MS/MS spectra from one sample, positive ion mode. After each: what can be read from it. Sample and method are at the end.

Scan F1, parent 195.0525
43.0180/1000 [C2H3O+];
45.0334/968 [C2H5O+];
56.0505/115 [C3H6N+];
81.0446/281 [C4H5N2+];
82.0152/257 [C3H2N2O+•];
84.9583/344;
87.0433/562 [C4H7O2+];
108.0293/686;
108.0518/162;
110.0477/446 [C5H6N2O+•];
111.0543/314 [C5H7N2O+ (loss of C2H5KO)];
122.0816/628;
123.0926/469;
125.0706/331 [C6H9N2O+ (loss of CH3KO)];
135.0898/372;
149.1048/408;
150.0347/332;
164.0955/553
Interpretation: Best ion formula, uncertain: C7H12KN2O2+. This ion alone may not settle the call. (p = 0.68). Retention 82 s.

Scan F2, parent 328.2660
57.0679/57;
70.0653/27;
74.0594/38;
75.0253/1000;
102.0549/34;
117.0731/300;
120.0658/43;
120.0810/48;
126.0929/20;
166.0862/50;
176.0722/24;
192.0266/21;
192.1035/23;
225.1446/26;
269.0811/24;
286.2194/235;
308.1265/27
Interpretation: Neutral losses: C3H6 to 286.2194. Tentative formulas, best first: C19H38NOS+ (score 0.24, explains 53%). Retention 86 s.

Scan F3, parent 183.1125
43.0177/199 [C2H3O+];
45.0333/191 [C2H5O+];
55.0540/72 [C4H7+];
55.9327/25;
56.9403/49;
59.0503/52;
70.0654/69 [C4H8N+];
79.0562/27;
81.9526/23;
83.0606/545 [C4H7N2+];
87.0447/135 [C4H7O2+ (loss of C5H8N2)];
95.0618/22;
97.0758/1000 [C5H9N2+ (loss of C4H6O2)];
97.9672/77;
100.9307/63;
101.0590/45 [C5H9O2+ (loss of C4H6N2)];
137.0768/36;
183.1125/125 [precursor]
Interpretation: Best ion formula, uncertain: C9H15N2O2+. (p = 0.83). Retention 90 s.

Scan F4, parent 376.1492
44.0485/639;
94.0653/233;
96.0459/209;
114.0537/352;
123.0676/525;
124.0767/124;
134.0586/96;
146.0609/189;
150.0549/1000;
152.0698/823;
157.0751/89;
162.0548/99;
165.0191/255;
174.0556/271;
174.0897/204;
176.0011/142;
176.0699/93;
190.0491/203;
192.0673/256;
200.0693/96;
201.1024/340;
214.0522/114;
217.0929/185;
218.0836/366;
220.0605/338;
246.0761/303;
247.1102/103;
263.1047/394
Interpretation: Tentative formulas, best first: C18H22N3O6+ (score 0.60, explains 89%). Top candidate: [M+H]+ of C18H21N3O6. Assuming C18H22N3O6+: assigned ions: 246.0761 C13H12NO4+, 220.0605 C11H10NO4+, 201.1024 C12H13N2O+, 200.0693 C12H10NO2+, 190.0491 C10H8NO3+, 176.0699 C10H10NO2+, 174.0556 C10H8NO2+, 165.0191 C8H5O4+, 162.0548 C9H8NO2+, 157.0751 C10H9N2+, 152.0698 C8H10NO2+, 150.0549 C8H8NO2+, 146.0609 C9H8NO+, 114.0537 C5H8NO2+, 94.0653 C6H8N+, 44.0485 C2H6N+. Retention 94 s.

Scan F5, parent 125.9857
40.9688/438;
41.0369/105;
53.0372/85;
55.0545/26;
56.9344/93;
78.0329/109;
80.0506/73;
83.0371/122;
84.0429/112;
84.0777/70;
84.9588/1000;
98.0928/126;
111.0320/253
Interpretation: Likely inorganic or metal-containing ion. (p = 0.80). Retention 97 s.

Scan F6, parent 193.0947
59.0483/89 [C3H7O+];
71.0467/68;
123.0533/114 [C4H8N2NaO+ (loss of C4H6O)];
131.0535/5;
175.0850/49 [C8H12N2NaO+ (loss of H2O)];
193.0948/1000 [precursor]
Interpretation: C8H14N2NaO2+; most likely C8H14N2O2 as [M+Na]+. No structure assigned. Likely class: Carboxylic acids and derivatives. This ion alone may not settle the call. (p = 0.87). Retention 101 s.

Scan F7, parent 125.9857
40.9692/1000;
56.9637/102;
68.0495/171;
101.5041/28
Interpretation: Likely inorganic or metal-containing ion. A better scan would help confirm this. (p = 0.77). Retention 102 s.

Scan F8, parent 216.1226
41.0371/32;
59.0749/26;
68.0495/123 [C4H6N+];
69.0692/229 [C5H9+];
71.0503/47;
84.0436/851 [C4H6NO+];
103.0421/30;
114.0542/1000 [C5H8NO2+];
114.1082/23;
125.9767/44;
130.0505/181 [C5H8NO3+ (loss of C5H10O)];
131.0543/37;
142.0495/388 [C6H8NO3+ (loss of C4H10O)];
170.1131/40;
198.0600/25;
198.1138/52
Interpretation: [M+H]+ of C10H17NO4; best candidate, uncertain: CC(C)(O)CCN1C(=O)CCC1C(=O)O. Likely class: Carboxylic acids and derivatives. (p = 0.68). Retention 107 s.
Chance of each structure for C10H17NO4 [M+H]+: CC(C)(O)CCN1C(=O)CCC1C(=O)O (0.68) | COCC(C)CN1C(=O)CCC1C(=O)O (0.03) | none of these (0.29)

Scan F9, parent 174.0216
83.9893/29;
110.0046/21;
111.9851/103 [C4H2NOS+ (loss of C2H6O2)];
138.0009/709 [C6H4NOS+ (loss of 2 H2O)];
155.8518/21;
156.0118/1000 [C6H6NO2S+ (loss of H2O)];
174.0220/75 [precursor]
Interpretation: Likely 2-(1-hydroxyethyl)-1,3-thiazole-4-carboxylic acid, CC(O)c1nc(C(=O)O)cs1 (C6H7NO3S, [M+H]+). Likely class: Azoles. (p = 0.70). Retention 107 s.
Chance of each structure for C6H7NO3S [M+H]+: 2-(1-hydroxyethyl)-1,3-thiazole-4-carboxylic acid, CC(O)c1nc(C(=O)O)cs1 (0.70) | none of these (0.30)

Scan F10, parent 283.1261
43.0539/48 [C3H7+];
82.0024/36;
94.0619/20 [C4H9NNa+];
108.0424/131 [C4H7NNaO+];
126.0544/27 [C6H8NO2+];
133.0514/17;
134.0946/46 [C7H13NNa+];
137.0807/52 [C5H13O4+];
144.0632/54 [C4H11NNaO3+];
152.0013/68;
164.0696/68 [C9H10NO2+];
182.0778/381 [C7H13NNaO3+];
197.0886/17 [C7H14N2NaO3+ (loss of C4H6O2)];
221.1077/12;
222.1006/32;
265.0829/17;
283.1263/1000 [precursor]
Interpretation: Best ion formula, uncertain: C11H20N2NaO5+. A better scan would help confirm this. (p = 0.72). Retention 111 s.

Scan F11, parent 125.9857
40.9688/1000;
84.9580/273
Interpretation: Likely inorganic or metal-containing ion. A better scan would help confirm this. (p = 0.71). Retention 112 s.

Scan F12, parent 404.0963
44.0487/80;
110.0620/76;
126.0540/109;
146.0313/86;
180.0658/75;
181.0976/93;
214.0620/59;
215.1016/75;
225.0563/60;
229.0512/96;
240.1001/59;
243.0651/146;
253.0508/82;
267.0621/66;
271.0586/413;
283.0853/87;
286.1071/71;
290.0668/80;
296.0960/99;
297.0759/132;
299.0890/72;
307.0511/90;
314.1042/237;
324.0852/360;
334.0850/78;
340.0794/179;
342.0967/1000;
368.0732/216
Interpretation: Likely metal adduct ion. (p = 0.54). Retention 115 s.

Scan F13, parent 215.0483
42.0327/191 [C2H4N+];
54.0314/49;
55.0419/70;
55.0528/37;
56.0491/370 [C3H6N+];
57.0549/26;
57.9428/47;
67.0550/37;
68.0487/75 [C4H6N+];
70.0638/82;
80.0511/32;
81.0445/33;
83.0606/29;
84.0433/69 [C4H6NO+];
95.0597/316 [C5H7N2+];
96.0431/44 [C5H6NO+];
96.0669/77;
97.0756/1000 [C5H9N2+];
99.0119/69;
104.0632/51;
111.0541/99 [C5H7N2O+];
116.9432/25;
123.0543/77 [C6H7N2O+ (loss of C2H4O2S)];
125.0705/687 [C6H9N2O+ (loss of C2H2O2S)];
126.0697/38;
140.9153/32;
141.0648/174 [C6H9N2O2+ (loss of C2H2OS)];
151.0505/36
Interpretation: Best ion formula, uncertain: C8H11N2O3S+. (p = 0.54). Retention 116 s.

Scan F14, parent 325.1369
84.0808/21 [C5H10N+];
85.0760/16 [C4H9N2+];
107.0591/42;
109.0491/18 [C3H9O4+];
113.0701/31 [C5H9N2O+];
123.0649/73 [C4H11O4+];
135.0410/144 [C6H8NaO2+];
136.0363/221 [C5H7NNaO2+];
151.0820/20;
152.0312/22 [C5H7NNaO3+];
152.0934/17;
153.0515/312 [C6H10NaO3+];
160.0955/16 [C7H14NO3+];
178.0473/51 [C7H9NNaO3+];
178.0701/28 [C6H12NO5+];
179.0771/27;
180.0636/15 [C7H11NNaO3+];
195.0739/190 [C7H12N2NaO3+];
196.0857/15;
213.0829/157 [C7H14N2NaO4+];
237.1214/88;
238.1040/24 [C10H17NNaO4+ (loss of C3H5NO2)];
255.1333/14 [C12H19N2O4+ (loss of CH3NaO2)];
265.1195/14 [C13H17N2O4+ (loss of H5NaO2)];
283.1304/48;
295.1243/80 [C12H20N2NaO5+ (loss of CH2O)];
307.1242/33 [C13H20N2NaO5+ (loss of H2O)];
325.1368/1000 [precursor]
Interpretation: Likely CC(=O)NC(CCCN(O)C(=O)C=C(C)CCO)C(=O)O (C13H22N2O6, [M+Na]+). (p = 0.74). Retention 118 s.
Chance of each structure for C13H22N2O6 [M+Na]+: CC(=O)NC(CCCN(O)C(=O)C=C(C)CCO)C(=O)O (0.74) | none of these (0.26)

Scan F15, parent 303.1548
41.0377/180 [C3H5+];
43.0177/122 [C2H3O+];
56.0491/41 [C3H6N+];
57.0706/94 [C4H9+];
65.0384/36;
67.0537/209 [C5H7+];
68.0496/88 [C4H6N+];
69.0335/48 [C4H5O+];
70.0650/369 [C4H8N+];
71.0493/108 [C4H7O+];
85.0662/35;
86.0603/1000 [C4H8NO+];
95.0496/110 [C6H7O+];
113.0701/47 [C5H9N2O+];
114.0551/408 [C5H8NO2+];
116.0703/24;
131.0820/126 [C5H11N2O2+]
Interpretation: [M+H]+ of C13H22N2O6; best candidate, uncertain: CC(=O)NC(CCCN(O)C(=O)C=C(C)CCO)C(=O)O. Likely class: Carboxylic acids and derivatives. (p = 0.54). Retention 120 s.
Chance of each structure for C13H22N2O6 [M+H]+: CC(=O)NC(CCCN(O)C(=O)C=C(C)CCO)C(=O)O (0.54) | none of these (0.46)

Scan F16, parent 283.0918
41.0370/128;
44.0485/388 [C2H6N+];
45.0322/256;
55.0163/211;
66.0317/174;
69.0335/118 [C4H5O+];
82.0651/120 [C5H8N+];
92.0513/128;
93.0693/135 [C7H9+];
96.0438/334 [C5H6NO+];
97.0281/434 [C5H5O2+];
108.0442/244 [C6H6NO+];
110.0583/183;
114.0540/374 [C5H8NO2+];
120.0441/357 [C7H6NO+];
120.0814/181 [C8H10N+];
124.0754/156 [C7H10NO+];
132.0809/202 [C9H10N+];
133.0282/172 [C8H5O2+];
138.0210/145;
138.0900/193 [C8H12NO+];
148.0383/1000 [C8H6NO2+];
160.0606/221 [C6H10NO4+];
170.0185/125;
174.0554/184 [C10H8NO2+];
176.0351/844 [C9H6NO3+];
202.0488/234 [C11H8NO3+ (loss of CH7NO3)];
219.0764/142 [C11H11N2O3+ (loss of CH2O2 + H2O)]
Interpretation: Best ion formula, uncertain: C12H15N2O6+. (p = 0.69). Retention 122 s.
Chance of each structure for C12H14N2O6 [M+H]+: Nitroparacetamol, CC(=O)Nc1ccc(OC(=O)CCCO[N+](=O)[O-])cc1 (0.14) | none of these (0.86)

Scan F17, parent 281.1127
46.0267/93;
70.0285/269 [C3H4NO+];
97.9898/73;
110.0223/45;
116.0671/80;
120.0811/771 [C8H10N+];
131.0465/107;
136.0648/33;
166.0853/1000 [C9H12NO2+];
171.0199/101;
189.1021/66 [C11H13N2O+ (loss of C2H4O4)];
195.1127/88 [C10H15N2O2+ (loss of C3H2O3)];
198.9415/82;
203.0278/24;
208.1327/56;
217.0985/25;
228.0634/22;
235.0565/26;
235.1078/854 [C12H15N2O3+ (loss of CH2O2)];
243.0790/20;
245.0499/25;
263.0972/76;
281.1115/800 [precursor]
Interpretation: [M+H]+ of C13H16N2O5; best candidate, uncertain: beta-aspartyl-phenylalanine, NC(CC(=O)NC(Cc1ccccc1)C(=O)O)C(=O)O. (p = 0.58). Retention 125 s.
Chance of each structure for C13H16N2O5 [M+H]+: beta-aspartyl-phenylalanine, NC(CC(=O)NC(Cc1ccccc1)C(=O)O)C(=O)O (0.58) | Asp-Phe, NC(CC(=O)O)C(=O)NC(Cc1ccccc1)C(=O)O (0.05) | none of these (0.37)

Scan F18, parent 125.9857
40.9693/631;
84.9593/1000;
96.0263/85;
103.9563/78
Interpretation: Likely inorganic or metal-containing ion. A better scan would help confirm this. (p = 0.76). Retention 132 s.

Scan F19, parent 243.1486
51.0232/69 [C4H3+];
54.9836/43;
56.0491/68 [C3H6N+];
70.0656/23;
77.0383/1000 [C6H5+];
78.0454/39;
82.0632/68;
84.0434/197 [C4H6NO+];
91.0549/571 [C7H7+];
93.0694/110 [C7H9+];
102.0466/32;
103.0536/582 [C8H7+];
114.0536/67;
121.0647/495 [C8H9O+];
123.0920/208 [C7H11N2+];
204.9927/49;
213.1328/56
Interpretation: The ion is C15H19N2O+. A better scan would help confirm this. (p = 0.96). Retention 137 s.

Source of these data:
Source: Penicillium atrosanguineum
MS platform: 6545 Q-TOF LC/MS
Preparation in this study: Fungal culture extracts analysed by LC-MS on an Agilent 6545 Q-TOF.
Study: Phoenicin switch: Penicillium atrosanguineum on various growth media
Keywords: Penicillium, atrosanguineum, carbon-sources
MassIVE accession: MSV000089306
